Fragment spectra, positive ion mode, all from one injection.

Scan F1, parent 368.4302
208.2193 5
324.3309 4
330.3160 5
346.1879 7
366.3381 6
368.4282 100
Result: Ion formula probably C25H54N+. A better scan would help confirm this. Retention time: 6.6 min.

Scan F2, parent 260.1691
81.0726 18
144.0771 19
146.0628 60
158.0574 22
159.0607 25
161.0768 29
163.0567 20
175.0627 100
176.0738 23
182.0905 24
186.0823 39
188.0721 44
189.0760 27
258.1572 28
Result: Probably not a sample metabolite as such: calcium adduct ion, CaC15H26N+. A better scan would help confirm this. (p = 0.68). Retention time: 6.7 min.

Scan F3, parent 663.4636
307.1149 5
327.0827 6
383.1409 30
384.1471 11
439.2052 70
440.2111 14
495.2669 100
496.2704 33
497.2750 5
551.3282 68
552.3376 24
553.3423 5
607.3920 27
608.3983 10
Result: [M+H]+ of C42H63O4P, probably Tris(2,4-di-tert-butylphenyl)phosphate, CC(C)(C)c1ccc(OP(=O)(Oc2ccc(C(C)(C)C)cc2C(C)(C)C)Oc2ccc(C(C)(C)C)cc2C(C)(C)C)c(C(C)(C)C)c1. Class: Organic phosphoric acids and derivatives. (p = 0.83). Retention time: 7.0 min.
Peak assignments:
m/z 307.1149 C23H15O+
m/z 383.1409 C22H24O4P+
m/z 439.2052 C26H32O4P+
m/z 495.2669 C30H40O4P+
m/z 551.3282 C34H48O4P+
m/z 607.3920 C38H56O4P+ (C4H8 lost)
Candidates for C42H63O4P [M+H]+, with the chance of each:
Tris(2,4-di-tert-butylphenyl)phosphate, CC(C)(C)c1ccc(OP(=O)(Oc2ccc(C(C)(C)C)cc2C(C)(C)C)Oc2ccc(C(C)(C)C)cc2C(C)(C)C)c(C(C)(C)C)c1 83%
something else 17%

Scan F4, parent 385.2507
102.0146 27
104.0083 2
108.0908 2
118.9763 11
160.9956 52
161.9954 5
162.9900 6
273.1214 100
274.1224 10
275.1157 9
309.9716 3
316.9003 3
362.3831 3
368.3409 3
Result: Likely formula C19H36N4S2 ([M+H]+, ion C19H37N4S2+). A better scan would help confirm this. (p = 0.77). Retention time: 7.2 min.
Peak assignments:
m/z 273.1214 C11H21N4S2+
Candidates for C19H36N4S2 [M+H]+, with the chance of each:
6-(dioctylamino)-1H-1,3,5-triazine-2,4-dithione, CCCCCCCCN(CCCCCCCC)c1nc(=S)[nH]c(=S)[nH]1 13%
4,6-bis(octylsulfanyl)-1,3,5-triazin-2-amine, CCCCCCCCSc1nc(N)nc(SCCCCCCCC)n1 6%
6-[bis(2-ethylhexyl)amino]-1H-1,3,5-triazine-2,4-dithione, CCCCC(CC)CN(CC(CC)CCCC)c1nc(=S)[nH]c(=S)[nH]1 4%
something else 77%

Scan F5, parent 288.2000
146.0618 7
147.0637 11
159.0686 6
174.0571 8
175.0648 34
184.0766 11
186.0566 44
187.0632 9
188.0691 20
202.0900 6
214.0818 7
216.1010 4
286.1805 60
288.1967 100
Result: Probably not a sample metabolite as such: calcium adduct ion, CaC17H30N+. (p = 0.56). Retention time: 7.3 min.

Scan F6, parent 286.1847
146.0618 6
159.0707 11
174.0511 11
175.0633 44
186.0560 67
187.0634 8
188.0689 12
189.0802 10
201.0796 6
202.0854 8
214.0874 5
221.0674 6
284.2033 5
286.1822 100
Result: Probably not a sample metabolite as such: calcium adduct ion, CaC17H28N+. A better scan would help confirm this. (p = 0.55). Retention time: 7.3 min.

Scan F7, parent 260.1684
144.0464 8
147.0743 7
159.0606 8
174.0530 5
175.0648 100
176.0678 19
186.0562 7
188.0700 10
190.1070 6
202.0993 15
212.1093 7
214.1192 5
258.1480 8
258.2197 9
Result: Likely formula C16H21NO2 ([M+H]+, ion C16H22NO2+). (p = 0.73). Retention time: 7.3 min.
Peak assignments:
m/z 174.0530 C10H8NO2+ (C6H14 lost)
m/z 188.0700 C11H10NO2+ (C5H12 lost)
m/z 212.1093 C14H14NO+ (C2H8O lost)
Candidates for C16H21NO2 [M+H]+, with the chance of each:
2-heptyl-3-hydroxy-4(1H)-Quinolone, CCCCCCCc1nc2ccccc2c(O)c1O 24%
something else 76%

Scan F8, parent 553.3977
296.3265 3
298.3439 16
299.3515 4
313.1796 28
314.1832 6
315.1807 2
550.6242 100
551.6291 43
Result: Ion formula probably C30H58NaO5S+. A better scan would help confirm this. Much of the strong signal is not assigned to this ion. Retention time: 7.7 min.

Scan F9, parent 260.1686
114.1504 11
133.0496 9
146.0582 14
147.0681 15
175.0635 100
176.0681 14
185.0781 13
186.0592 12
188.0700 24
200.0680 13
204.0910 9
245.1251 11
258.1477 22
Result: Likely formula C16H21NO2 ([M+H]+, ion C16H22NO2+). (p = 0.76). Retention time: 7.8 min.
Peak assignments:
m/z 146.0582 C9H8NO+
m/z 188.0700 C11H10NO2+ (C5H12 lost)
Candidates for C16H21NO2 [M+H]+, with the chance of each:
2-heptyl-3-hydroxy-4(1H)-Quinolone, CCCCCCCc1nc2ccccc2c(O)c1O 25%
something else 75%

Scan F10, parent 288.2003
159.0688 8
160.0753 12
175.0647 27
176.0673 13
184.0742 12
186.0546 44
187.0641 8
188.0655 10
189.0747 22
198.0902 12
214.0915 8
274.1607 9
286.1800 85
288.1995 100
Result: Probably not a sample metabolite as such: calcium adduct ion, CaC17H30N+. (p = 0.56). Retention time: 8.1 min.

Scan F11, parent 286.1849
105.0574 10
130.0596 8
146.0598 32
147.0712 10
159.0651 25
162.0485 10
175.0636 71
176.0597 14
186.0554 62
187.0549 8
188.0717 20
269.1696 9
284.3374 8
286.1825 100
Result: Probably not a sample metabolite as such: calcium adduct ion, CaC17H28N+. A better scan would help confirm this. (p = 0.61). Retention time: 8.5 min.

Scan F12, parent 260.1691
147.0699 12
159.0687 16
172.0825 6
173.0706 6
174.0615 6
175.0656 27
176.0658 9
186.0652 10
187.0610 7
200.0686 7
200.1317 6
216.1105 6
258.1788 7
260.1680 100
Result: Probably not a sample metabolite as such: calcium adduct ion, CaC15H26N+. A better scan would help confirm this. (p = 0.73). Retention time: 8.5 min.

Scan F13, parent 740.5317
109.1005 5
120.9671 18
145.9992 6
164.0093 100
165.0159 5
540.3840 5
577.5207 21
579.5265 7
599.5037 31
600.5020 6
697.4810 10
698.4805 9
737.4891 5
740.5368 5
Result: Ion formula probably C41H75NO8P+. A better scan would help confirm this. (p = 0.69). Retention time: 8.5 min.
Peak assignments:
m/z 109.1005 C8H13+
m/z 120.9671 C2H2O4P+
m/z 145.9992 C4H5NO3P+
m/z 164.0093 C4H7NO4P+
m/z 577.5207 C37H69O4+
m/z 599.5037 C39H67O4+
m/z 600.5020 C38H66NO4+
m/z 697.4810 C39H70O8P+ (C2H5N lost)
m/z 698.4805 C38H69NO8P+ (C3H6 lost)

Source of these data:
Species: Pseudomonas aeruginosa
Mass spectrometer: microTOF LC
Preparation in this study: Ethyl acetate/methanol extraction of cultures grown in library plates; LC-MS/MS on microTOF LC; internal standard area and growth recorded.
Extract: ethyl acetate/methanol
Genotype: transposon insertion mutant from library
Strain: PA14
Dataset: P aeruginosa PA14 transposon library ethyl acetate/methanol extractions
Keywords: proteomics
